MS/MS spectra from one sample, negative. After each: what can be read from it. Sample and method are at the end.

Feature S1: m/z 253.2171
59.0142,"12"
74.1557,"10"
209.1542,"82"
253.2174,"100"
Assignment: Composition C16H29O2-; not identified further. May be an in-source fragment. The spectrum may be mixed. Eluted at 8.4 min. CE 30.
Peak assignments: 59.0142 C2H3O2- (C14H26 lost); 209.1542 C13H21O2- (C3H8 lost); 253.2174 C16H29O2- (precursor)

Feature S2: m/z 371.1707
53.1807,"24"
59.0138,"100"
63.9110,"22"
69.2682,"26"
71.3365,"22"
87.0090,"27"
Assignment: Composition C18H27O8-; not identified further. The spectrum may be mixed. Eluted at 8.4 min. CE 30.
Peak assignments: 59.0138 C2H3O2-; 87.0090 C3H3O3-

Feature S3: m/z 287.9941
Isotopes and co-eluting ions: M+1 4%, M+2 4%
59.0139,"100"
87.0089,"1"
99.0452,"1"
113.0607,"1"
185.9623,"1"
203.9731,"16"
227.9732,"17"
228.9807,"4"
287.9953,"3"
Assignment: Tentative formulas, best first: C8H8N3O5P2- (score 0.66, explains 96%); C6H11NO8PS- (score 0.19, explains 91%). The first would be C8H9N3O5P2 as [M-H]-. Under C8H8N3O5P2-: peaks explained: 227.9732 C6H4N3O3P2-, 203.9731 C4H4N3O3P2-, 59.0139 C2H3O2-. Mass differences fit C2H4O2 to 227.9732. Eluted at 8.3 min. CE 30.

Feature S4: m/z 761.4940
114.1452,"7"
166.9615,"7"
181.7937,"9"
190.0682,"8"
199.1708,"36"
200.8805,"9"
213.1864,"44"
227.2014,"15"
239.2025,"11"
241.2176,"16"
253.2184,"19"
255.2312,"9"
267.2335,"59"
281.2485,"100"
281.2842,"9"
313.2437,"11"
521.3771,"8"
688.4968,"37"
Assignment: Probably PE 38:7, C43H72NO8P, as [M-H]-. The selected precursor is its M+1 isotope peak. Eluted at 8.4 min. CE 30.

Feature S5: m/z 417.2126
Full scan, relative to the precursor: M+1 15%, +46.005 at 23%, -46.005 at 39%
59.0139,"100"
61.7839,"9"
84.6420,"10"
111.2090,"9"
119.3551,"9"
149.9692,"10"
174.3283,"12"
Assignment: Composition C20H33O9-; not identified further. A better scan would help confirm this. Eluted at 8.4 min. CE 30.
Peak assignments: 59.0139 C2H3O2-

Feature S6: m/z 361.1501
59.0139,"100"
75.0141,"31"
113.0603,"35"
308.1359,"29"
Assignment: Tentative composition C16H25O9-. The spectrum may be mixed. Eluted at 8.4 min. CE 30.
Peak assignments: 59.0139 C2H3O2-; 113.0603 C6H9O2-

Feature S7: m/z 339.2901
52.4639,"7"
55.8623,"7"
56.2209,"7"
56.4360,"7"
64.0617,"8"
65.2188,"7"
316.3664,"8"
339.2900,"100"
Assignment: Tentative composition C21H39O3-. A better scan would help confirm this. The spectrum may be mixed. Eluted at 8.5 min. CE 30.

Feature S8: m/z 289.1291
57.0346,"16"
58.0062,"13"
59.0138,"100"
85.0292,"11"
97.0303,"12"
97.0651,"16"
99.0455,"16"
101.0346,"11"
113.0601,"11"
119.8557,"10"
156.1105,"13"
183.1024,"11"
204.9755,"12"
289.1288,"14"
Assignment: Tentative composition C13H21O7-. The spectrum may be mixed. Eluted at 8.4 min. CE 30.
Peak assignments: 57.0346 C3H5O-; 59.0138 C2H3O2-; 85.0292 C4H5O2-; 97.0303 C5H5O2- (C8H16O5 lost); 97.0651 C6H9O- (C7H12O6 lost); 99.0455 C5H7O2- (C8H14O5 lost); 113.0601 C6H9O2- (C7H12O5 lost); 183.1024 C10H15O3- (C3H6O4 lost); 289.1288 C13H21O7- (precursor)

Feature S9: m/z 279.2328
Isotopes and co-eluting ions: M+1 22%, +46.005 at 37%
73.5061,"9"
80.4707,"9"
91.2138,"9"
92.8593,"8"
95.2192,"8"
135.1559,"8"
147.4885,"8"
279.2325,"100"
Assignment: Composition C18H31O2-; not identified further. May be an in-source fragment. Eluted at 8.5 min. CE 30.

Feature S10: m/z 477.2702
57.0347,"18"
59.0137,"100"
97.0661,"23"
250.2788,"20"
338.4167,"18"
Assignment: Tentative composition C23H41O10-. A better scan would help confirm this. The spectrum may be mixed. Eluted at 8.4 min. CE 30.
Peak assignments: 57.0347 C3H5O-; 59.0137 C2H3O2-; 97.0661 C6H9O-

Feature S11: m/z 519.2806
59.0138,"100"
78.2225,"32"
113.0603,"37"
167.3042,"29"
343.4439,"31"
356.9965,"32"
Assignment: Tentative composition C25H43O11-. The spectrum may be mixed. Eluted at 8.4 min. CE 30.
Peak assignments: 59.0138 C2H3O2-; 113.0603 C6H9O2-

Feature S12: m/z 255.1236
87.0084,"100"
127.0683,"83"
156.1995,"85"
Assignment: Tentative composition C13H19O5-. The spectrum may be mixed. Eluted at 8.4 min. CE 30.

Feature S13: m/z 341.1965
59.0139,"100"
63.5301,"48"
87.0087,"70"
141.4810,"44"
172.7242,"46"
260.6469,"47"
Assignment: Composition C18H29O6-; not identified further. The spectrum may be mixed. Eluted at 8.4 min. CE 30.

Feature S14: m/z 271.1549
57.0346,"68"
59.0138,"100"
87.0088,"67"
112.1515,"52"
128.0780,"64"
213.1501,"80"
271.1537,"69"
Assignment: Tentative composition C14H23O5-. The spectrum may be mixed. Eluted at 8.4 min. CE 30.
Peak assignments: 57.0346 C3H5O-; 59.0138 C2H3O2-; 87.0088 C3H3O3- (C11H20O2 lost); 213.1501 C12H21O3- (C2H2O2 lost); 271.1537 C14H23O5- (precursor)

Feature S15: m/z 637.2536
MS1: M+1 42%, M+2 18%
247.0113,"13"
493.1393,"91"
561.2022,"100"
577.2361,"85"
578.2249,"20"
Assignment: No annotation. Eluted at 8.4 min. CE 30.

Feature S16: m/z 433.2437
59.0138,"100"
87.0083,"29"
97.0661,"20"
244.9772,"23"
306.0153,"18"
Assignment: Tentative composition C21H37O9-. The spectrum may be mixed. Eluted at 8.4 min. CE 30.
Peak assignments: 59.0138 C2H3O2-; 87.0083 C3H3O3-; 97.0661 C6H9O-

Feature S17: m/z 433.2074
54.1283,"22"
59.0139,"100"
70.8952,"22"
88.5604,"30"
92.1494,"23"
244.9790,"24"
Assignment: Tentative composition C20H33O10-. A better scan would help confirm this. Some main peaks are unassigned, so the spectrum may be mixed. The spectrum may be mixed. Eluted at 8.4 min. CE 30.

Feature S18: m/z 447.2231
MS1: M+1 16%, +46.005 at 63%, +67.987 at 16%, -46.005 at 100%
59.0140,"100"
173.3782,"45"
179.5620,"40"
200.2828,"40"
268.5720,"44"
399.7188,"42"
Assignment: Composition C21H35O10-; not identified further. A better scan would help confirm this. Some main peaks are unassigned, so the spectrum may be mixed. Eluted at 8.4 min. CE 30.

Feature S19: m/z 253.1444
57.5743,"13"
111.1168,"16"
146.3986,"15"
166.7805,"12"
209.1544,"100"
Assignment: Likely formula C14H22O4 ([M-H]-, ion C14H21O4-). A better scan would help confirm this. The spectrum may be mixed. Eluted at 8.4 min. CE 30.
Peak assignments: 209.1544 C13H21O2- (CO2 lost)
Possible structures for C14H22O4 [M-H]- (probability): C=C1C(=O)OC(CCCCCCCC)C1C(=O)O: 0.23; 4-methyl-2-octyl-5-oxo-2H-furan-3-carboxylic acid, CCCCCCCCC1OC(=O)C(C)=C1C(=O)O: 0.04; none of these: 0.73

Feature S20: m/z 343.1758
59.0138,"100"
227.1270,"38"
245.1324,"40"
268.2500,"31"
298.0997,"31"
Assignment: Tentative composition C17H27O7-. The spectrum may be mixed. Eluted at 8.4 min. CE 30.

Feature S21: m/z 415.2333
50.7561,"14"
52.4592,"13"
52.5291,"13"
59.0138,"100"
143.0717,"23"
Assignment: Tentative composition C21H35O8-. The spectrum may be mixed. Eluted at 8.4 min. CE 30.
Peak assignments: 59.0138 C2H3O2-; 143.0717 C7H11O3-

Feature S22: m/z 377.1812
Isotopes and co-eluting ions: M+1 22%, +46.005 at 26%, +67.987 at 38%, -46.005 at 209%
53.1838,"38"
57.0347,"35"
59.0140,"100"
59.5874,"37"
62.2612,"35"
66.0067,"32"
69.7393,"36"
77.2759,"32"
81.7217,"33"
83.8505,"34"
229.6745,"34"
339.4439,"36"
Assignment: Tentative composition C17H29O9-. Some main peaks are unassigned, so the spectrum may be mixed. Eluted at 8.4 min. CE 30.

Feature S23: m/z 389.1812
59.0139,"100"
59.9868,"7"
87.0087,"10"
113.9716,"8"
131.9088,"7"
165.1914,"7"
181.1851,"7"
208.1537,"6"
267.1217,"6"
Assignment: Tentative composition C18H29O9-. The spectrum may be mixed. Eluted at 8.4 min. CE 30.
Peak assignments: 59.0139 C2H3O2-; 87.0087 C3H3O3-

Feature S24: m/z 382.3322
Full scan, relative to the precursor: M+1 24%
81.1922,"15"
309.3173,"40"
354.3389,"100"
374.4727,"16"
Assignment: Likely formula C23H45NO3 ([M-H]-, ion C23H44NO3-). Eluted at 8.4 min. CE 30.

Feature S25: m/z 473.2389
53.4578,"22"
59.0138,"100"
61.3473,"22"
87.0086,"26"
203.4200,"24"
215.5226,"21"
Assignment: Tentative composition C23H37O10-. Another ion of the same compound would help confirm this. The spectrum may be mixed. Eluted at 8.4 min. CE 30.
Peak assignments: 59.0138 C2H3O2-; 87.0086 C3H3O3-

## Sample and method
Sample origin: Caenorhabditis elegans
MS platform: Thermo Orbitrap ID-X Tribrid
Study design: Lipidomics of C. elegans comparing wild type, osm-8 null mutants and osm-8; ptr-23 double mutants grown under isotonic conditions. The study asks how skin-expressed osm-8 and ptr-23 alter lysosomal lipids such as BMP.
Method: negative mode lipidomics, C18
Genotype: wild type
Material: whole worms (day 1 adults)
Medium: NGM plates with OP50, 51 mM NaCl
Time: day 1 adult
Data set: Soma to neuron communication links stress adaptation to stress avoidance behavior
